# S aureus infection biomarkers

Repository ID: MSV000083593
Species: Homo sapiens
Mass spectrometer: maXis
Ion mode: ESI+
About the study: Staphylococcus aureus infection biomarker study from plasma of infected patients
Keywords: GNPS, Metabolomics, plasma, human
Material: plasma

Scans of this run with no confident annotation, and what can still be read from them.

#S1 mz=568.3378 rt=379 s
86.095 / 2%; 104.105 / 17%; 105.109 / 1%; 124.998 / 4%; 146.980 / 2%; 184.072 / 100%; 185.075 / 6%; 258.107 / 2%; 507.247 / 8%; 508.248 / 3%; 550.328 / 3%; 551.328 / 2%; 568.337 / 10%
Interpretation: Likely the lipid LPC 22:6 (C30H50NO7P, [M+H]+). Estimated probability 0.86.
Fragment ions: 568.337 C30H51NO7P+ (precursor); 184.072 C5H15NO4P+; 124.998 C2H6O4P+; 104.105 C5H14NO+

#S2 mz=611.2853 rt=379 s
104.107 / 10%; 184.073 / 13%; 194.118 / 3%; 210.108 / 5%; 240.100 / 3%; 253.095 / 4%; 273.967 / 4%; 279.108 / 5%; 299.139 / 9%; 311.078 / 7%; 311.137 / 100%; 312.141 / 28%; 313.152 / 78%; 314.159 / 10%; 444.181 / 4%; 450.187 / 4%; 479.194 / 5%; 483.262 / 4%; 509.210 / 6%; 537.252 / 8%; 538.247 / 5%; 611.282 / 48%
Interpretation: Likely formula C35H38N4O6 ([M+H]+, ion C35H39N4O6+). Estimated probability 0.70.
Chance of each structure for C35H38N4O6 [M+H]+: C=CC1=C(C)C(C=c2[nH]c(=Cc3[nH]c(C=C4NC(=O)C(C)=C4C=C)c(C)c3CCC(=O)OC)c(CCC(=O)OC)c2C)=NC1=O 30%; C=CC1=C(C)C(=O)NC1=Cc1[nH]c(C=c2[nH]c(=CC3=NC(=O)C(C)=C3C=C)c(C)c2CCC(=O)OC)c(CCC(=O)OC)c1C 9%; something else 61%
Fragment ions: 611.282 C35H39N4O6+ (precursor); 509.210 C30H29N4O4+; 479.194 C30H27N2O4+; 314.159 C15H24NO6+; 313.152 C18H21N2O3+; 311.078 C20H11N2O2+; 184.073 C12H10NO+; 104.107 C5H14NO+

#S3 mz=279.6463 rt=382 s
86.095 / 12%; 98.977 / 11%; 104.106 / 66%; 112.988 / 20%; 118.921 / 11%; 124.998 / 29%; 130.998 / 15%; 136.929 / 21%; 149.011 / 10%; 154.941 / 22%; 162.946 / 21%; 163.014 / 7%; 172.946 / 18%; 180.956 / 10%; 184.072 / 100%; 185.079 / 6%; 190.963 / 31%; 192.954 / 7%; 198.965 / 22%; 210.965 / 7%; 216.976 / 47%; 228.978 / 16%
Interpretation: No formula scored well. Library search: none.

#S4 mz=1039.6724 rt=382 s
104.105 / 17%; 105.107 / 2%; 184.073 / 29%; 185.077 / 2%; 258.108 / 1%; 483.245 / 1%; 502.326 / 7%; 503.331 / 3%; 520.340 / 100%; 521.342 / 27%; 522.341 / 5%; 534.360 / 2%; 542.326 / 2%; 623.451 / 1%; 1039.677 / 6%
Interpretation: Best ion formula, uncertain: C52H101N2O14P2+. Much of the strong signal is not assigned to this ion.

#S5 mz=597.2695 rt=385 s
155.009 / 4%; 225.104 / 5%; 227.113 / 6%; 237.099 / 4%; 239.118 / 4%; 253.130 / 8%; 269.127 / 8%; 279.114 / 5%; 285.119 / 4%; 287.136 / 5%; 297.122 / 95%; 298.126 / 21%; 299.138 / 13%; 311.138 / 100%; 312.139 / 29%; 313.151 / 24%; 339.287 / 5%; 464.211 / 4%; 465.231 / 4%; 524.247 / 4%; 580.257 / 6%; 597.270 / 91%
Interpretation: Likely formula C34H36N4O6 ([M+H]+, ion C34H37N4O6+). Estimated probability 0.90.
Chance of each structure for C34H36N4O6 [M+H]+: C=CC1=C(C)C(C=c2[nH]c(=Cc3[nH]c(C=C4NC(=O)C(C)=C4C=C)c(C)c3CCC(=O)O)c(CCC(=O)OC)c2C)=NC1=O (in silico) 5%; C=CC1=C(C)C(C=c2[nH]c(=Cc3[nH]c(C=C4NC(=O)C(C)=C4C=C)c(C)c3CCC(=O)OC)c(CCC(=O)O)c2C)=NC1=O (in silico) 5%; something else 90%
Fragment ions: 597.270 C34H37N4O6+ (precursor); 287.136 C16H19N2O3+; 279.114 C22H15+; 269.127 C16H17N2O2+; 253.130 C16H17N2O+; 227.113 C9H15N4O3+; 225.104 C7H17N2O6+

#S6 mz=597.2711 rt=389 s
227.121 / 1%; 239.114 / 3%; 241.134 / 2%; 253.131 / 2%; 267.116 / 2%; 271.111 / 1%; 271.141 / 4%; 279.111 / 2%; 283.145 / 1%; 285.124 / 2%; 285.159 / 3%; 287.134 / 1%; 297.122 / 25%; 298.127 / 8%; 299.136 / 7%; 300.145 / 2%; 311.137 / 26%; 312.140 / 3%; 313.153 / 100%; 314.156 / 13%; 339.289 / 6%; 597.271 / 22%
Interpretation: Likely formula C34H36N4O6 ([M+H]+, ion C34H37N4O6+). A better scan would help confirm this. Estimated probability 0.85.
Fragment ions: 597.271 C34H37N4O6+ (precursor); 311.137 C18H19N2O3+; 299.136 C17H19N2O3+

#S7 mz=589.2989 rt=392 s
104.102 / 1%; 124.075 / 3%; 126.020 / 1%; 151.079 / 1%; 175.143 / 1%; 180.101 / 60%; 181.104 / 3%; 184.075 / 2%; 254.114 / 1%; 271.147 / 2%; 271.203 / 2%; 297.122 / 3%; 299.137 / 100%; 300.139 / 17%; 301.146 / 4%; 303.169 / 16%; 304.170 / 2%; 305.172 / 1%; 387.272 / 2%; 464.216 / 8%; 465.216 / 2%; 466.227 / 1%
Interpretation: Tentatively C=CC1=C(C)C(Cc2[nH]c(Cc3[nH]c(C=C4NC(=O)C(C)=C4CC)c(C)c3CCC(=O)O)c(CCC(=O)O)c2C)NC1=O or a related isomer (C33H40N4O6, [M+H]+). Likely class: Tetrapyrroles and derivatives. Estimated probability 0.51.
Fragment ions: 299.137 C17H19N2O3+; 180.101 C10H14NO2+

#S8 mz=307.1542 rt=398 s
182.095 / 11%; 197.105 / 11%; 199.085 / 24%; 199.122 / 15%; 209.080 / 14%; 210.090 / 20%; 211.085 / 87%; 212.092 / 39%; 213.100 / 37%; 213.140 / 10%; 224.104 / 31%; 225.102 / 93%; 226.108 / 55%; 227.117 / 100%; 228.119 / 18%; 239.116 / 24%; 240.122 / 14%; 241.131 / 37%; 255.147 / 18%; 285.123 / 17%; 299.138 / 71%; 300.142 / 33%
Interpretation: Reads as metal adduct ion. Estimated probability 0.74.

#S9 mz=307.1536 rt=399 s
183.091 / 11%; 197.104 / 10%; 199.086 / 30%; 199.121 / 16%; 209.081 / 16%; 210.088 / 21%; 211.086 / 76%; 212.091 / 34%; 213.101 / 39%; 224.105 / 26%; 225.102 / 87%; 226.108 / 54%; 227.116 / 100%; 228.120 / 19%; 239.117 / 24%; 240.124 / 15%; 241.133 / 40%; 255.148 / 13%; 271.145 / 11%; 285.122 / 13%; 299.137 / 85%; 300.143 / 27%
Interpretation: Reads as metal adduct ion. Estimated probability 0.74.

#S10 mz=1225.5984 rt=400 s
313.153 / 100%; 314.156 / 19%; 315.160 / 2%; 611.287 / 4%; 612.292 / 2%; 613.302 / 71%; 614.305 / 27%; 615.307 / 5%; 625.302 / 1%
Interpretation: Best ion formula, uncertain: C70H81N8O12+. Another ion of the same compound would help confirm this.

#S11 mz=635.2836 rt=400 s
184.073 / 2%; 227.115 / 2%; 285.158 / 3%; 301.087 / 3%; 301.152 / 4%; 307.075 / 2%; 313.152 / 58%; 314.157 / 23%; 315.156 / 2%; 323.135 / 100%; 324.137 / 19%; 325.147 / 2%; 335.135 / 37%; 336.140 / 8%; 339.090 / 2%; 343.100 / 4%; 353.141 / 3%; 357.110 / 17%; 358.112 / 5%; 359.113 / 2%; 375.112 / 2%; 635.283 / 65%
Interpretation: Likely formula C35H40N4O6 ([M+Na]+, ion C35H40N4NaO6+). Estimated probability 0.89.
Chance of each structure for C35H40N4O6 [M+Na]+: C=CC1=C(C)C(=Cc2[nH]c(Cc3[nH]c(C=C4NC(=O)C(C)=C4C=C)c(C)c3CCC(=O)OC)c(CCC(=O)OC)c2C)NC1=O 24%; C=CC1=C(C)C(=O)NC1=Cc1[nH]c(Cc2[nH]c(C=C3NC(=O)C(C)=C3C=C)c(C)c2CCC(=O)OC)c(CCC(=O)OC)c1C 19%; C=CC1=C(C)C(=O)NC1=Cc1[nH]c(Cc2[nH]c(C=C3NC(=O)C(C)=C3C=C)c(C)c2CC(C)C(=O)O)c(CC(C)C(=O)O)c1C 6%; C=CC1=C(C)C(=Cc2[nH]c(Cc3[nH]c(C=C4NC(=O)C(C=C)=C4C)c(C)c3CCC(=O)OC)c(CCC(=O)OC)c2C)NC1=O 5%; something else 46%

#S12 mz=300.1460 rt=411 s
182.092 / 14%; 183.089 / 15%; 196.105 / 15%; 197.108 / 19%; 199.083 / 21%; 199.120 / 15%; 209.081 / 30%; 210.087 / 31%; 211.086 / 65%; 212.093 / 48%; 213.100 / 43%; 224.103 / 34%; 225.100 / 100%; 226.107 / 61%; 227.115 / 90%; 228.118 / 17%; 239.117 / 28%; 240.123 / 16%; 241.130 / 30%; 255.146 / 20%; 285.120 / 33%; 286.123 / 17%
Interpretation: Losses from the precursor: C2H4O2 to 240.123, C3H9NO2 to 209.081. Ranked ion formulas (unconfirmed): C13H23N3O3P+ (score 0.08, explains 93%). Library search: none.

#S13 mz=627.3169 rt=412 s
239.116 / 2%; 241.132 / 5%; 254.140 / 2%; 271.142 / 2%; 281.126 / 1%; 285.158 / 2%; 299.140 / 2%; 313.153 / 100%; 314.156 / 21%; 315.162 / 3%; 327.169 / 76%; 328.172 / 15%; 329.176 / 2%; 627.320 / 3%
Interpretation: Best ion formula, uncertain: C36H43N4O6+. Estimated probability 0.88.
Fragment ions: 627.320 C36H43N4O6+ (precursor); 241.132 C15H17N2O+

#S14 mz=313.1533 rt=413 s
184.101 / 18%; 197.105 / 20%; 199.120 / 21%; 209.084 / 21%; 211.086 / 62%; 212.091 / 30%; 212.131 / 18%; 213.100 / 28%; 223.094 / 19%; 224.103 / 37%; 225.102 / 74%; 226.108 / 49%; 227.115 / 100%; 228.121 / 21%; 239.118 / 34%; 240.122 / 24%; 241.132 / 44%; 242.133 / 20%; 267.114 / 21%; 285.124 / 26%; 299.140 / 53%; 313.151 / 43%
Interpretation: Likely formula C18H20N2O3 ([M+H]+, ion C18H21N2O3+). Estimated probability 0.70.
Fragment ions: 313.151 C18H21N2O3+ (precursor); 299.140 C17H19N2O3+ (CH2 lost); 241.132 C15H17N2O+ (C3H4O2 lost); 239.118 C15H15N2O+ (C3H6O2 lost); 227.115 C14H15N2O+ (C4H6O2 lost); 225.102 C14H13N2O+ (C4H8O2 lost); 224.103 C15H14NO+ (C3H7NO2 lost); 213.100 C13H13N2O+; 211.086 C13H11N2O+; 199.120 C13H15N2+; 197.105 C13H13N2+

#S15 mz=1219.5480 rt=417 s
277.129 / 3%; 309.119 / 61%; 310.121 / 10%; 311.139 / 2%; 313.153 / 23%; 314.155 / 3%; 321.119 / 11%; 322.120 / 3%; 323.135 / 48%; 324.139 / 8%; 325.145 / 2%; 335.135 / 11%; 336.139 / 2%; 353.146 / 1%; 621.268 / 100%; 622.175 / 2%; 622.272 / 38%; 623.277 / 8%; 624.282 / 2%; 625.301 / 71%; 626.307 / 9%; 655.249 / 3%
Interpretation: Composition C68H76N8NaO12+; not identified further. Another ion of the same compound would help confirm this. Much of the strong signal is not assigned to this ion.

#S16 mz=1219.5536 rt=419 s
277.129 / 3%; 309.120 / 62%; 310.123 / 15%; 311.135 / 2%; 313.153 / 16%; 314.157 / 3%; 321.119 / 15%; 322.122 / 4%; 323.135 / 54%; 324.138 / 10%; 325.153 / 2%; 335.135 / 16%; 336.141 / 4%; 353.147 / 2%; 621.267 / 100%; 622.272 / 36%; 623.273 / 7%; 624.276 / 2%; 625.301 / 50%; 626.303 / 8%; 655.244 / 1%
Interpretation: Composition C68H76N8NaO12+; not identified further. Another ion of the same compound would help confirm this. Much of the strong signal is not assigned to this ion.

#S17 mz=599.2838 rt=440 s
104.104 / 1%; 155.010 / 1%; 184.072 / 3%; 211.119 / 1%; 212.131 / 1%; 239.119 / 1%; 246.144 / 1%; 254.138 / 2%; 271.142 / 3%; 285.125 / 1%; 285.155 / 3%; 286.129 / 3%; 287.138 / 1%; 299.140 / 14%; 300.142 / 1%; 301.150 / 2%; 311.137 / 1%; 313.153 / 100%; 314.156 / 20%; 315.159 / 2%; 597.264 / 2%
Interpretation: Tentatively C=CC1=C(C)C(=Cc2[nH]c(Cc3[nH]c(C=C4NC(=O)C(C=C)=C4C)c(C)c3CCC(=O)OC)c(CCC(=O)O)c2C)NC1=O or a related isomer (C34H38N4O6, [M+H]+). Likely class: Tetrapyrroles and derivatives. Estimated probability 0.51.
Chance of each structure for C34H38N4O6 [M+H]+: C=CC1=C(C)C(=Cc2[nH]c(Cc3[nH]c(C=C4NC(=O)C(C)=C4C=C)c(C)c3CCC(=O)O)c(CCC(=O)OC)c2C)NC1=O 21%; C=CC1=C(C)C(=Cc2[nH]c(Cc3[nH]c(C=C4NC(=O)C(C)=C4C=C)c(C)c3CCC(=O)OC)c(CCC(=O)O)c2C)NC1=O 7%; C=CC1=C(C)C(=O)NC1=Cc1[nH]c(Cc2[nH]c(C=C3NC(=O)C(C)=C3C=C)c(C)c2CCC(=O)OC)c(CCC(=O)O)c1C 7%; COc1cc(-c2ccc(N(C)CCN(C)c3ccc(-c4cc(OC)c(C(C)=O)c(OC)c4)nc3)cn2)cc(OC)c1C(C)=O 6%; C=CC1=C(C)C(=Cc2[nH]c(Cc3[nH]c(C=C4NC(=O)C(C=C)=C4C)c(C)c3CCC(=O)OC)c(CCC(=O)O)c2C)NC1=O 4%; something else 55%
Fragment ions: 299.140 C22H19O+

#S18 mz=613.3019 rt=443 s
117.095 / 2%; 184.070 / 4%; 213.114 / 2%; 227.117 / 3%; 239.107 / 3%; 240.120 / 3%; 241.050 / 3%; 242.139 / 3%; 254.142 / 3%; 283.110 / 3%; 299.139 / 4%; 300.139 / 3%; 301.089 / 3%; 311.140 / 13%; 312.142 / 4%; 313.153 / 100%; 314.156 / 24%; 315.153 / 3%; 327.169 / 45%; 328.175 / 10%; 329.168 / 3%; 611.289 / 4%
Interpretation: Likely formula C35H40N4O6 ([M+H]+, ion C35H41N4O6+). Estimated probability 0.84.
Chance of each structure for C35H40N4O6 [M+H]+: C=CC1=C(C)C(=Cc2[nH]c(Cc3[nH]c(C=C4NC(=O)C(C)=C4C=C)c(C)c3CCC(=O)OC)c(CCC(=O)OC)c2C)NC1=O 17%; C=CC1=C(C)C(=C(C)c2[nH]c(C(C)c3[nH]c(C=C4NC(=O)C(C)=C4C=C)c(C)c3CCC(=O)O)c(CCC(=O)O)c2C)NC1=O 8%; something else 75%
Fragment ions: 184.070 C7H10N3O3+

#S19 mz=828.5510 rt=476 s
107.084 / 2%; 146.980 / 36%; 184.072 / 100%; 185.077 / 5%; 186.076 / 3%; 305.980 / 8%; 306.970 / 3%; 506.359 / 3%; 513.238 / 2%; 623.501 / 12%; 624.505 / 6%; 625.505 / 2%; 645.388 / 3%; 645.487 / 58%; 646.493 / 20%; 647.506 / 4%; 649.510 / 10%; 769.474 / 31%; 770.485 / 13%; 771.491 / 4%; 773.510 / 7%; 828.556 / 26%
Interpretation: Best ion formula, uncertain: C46H80NNaO8P+. Estimated probability 0.89.
Fragment ions: 769.474 C43H71NaO8P+ (C3H9N lost); 146.980 C2H5NaO4P+

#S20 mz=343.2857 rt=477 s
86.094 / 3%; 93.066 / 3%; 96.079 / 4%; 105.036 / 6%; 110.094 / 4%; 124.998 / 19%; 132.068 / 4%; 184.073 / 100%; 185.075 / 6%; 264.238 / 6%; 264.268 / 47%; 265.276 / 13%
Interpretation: Ranked ion formulas (unconfirmed): C21H35N4+ (score 0.10, explains 65%). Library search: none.

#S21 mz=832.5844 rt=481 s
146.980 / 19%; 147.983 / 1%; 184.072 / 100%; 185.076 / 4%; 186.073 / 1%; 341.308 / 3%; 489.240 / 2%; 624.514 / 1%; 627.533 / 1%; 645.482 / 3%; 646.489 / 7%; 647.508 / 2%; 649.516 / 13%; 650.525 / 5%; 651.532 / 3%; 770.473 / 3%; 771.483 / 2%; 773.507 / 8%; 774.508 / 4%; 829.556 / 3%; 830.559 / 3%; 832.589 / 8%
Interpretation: Best ion formula, uncertain: C46H84NNaO8P+. Likely class: Glycerophospholipids. Estimated probability 0.61.
Fragment ions: 773.507 C43H75NaO8P+ (C3H9N lost); 146.980 C2H5NaO4P+

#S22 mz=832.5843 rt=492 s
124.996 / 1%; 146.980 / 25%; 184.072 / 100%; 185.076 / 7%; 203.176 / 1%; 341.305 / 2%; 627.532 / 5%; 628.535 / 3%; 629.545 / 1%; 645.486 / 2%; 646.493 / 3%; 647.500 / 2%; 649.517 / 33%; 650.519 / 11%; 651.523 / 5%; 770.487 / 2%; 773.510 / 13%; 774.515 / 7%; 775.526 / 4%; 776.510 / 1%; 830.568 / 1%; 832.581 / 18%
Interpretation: Best ion formula, uncertain: C46H84NNaO8P+. Likely class: Glycerophospholipids. Estimated probability 0.61.
Fragment ions: 832.581 C46H84NNaO8P+ (precursor); 773.510 C43H75NaO8P+ (C3H9N lost); 146.980 C2H5NaO4P+
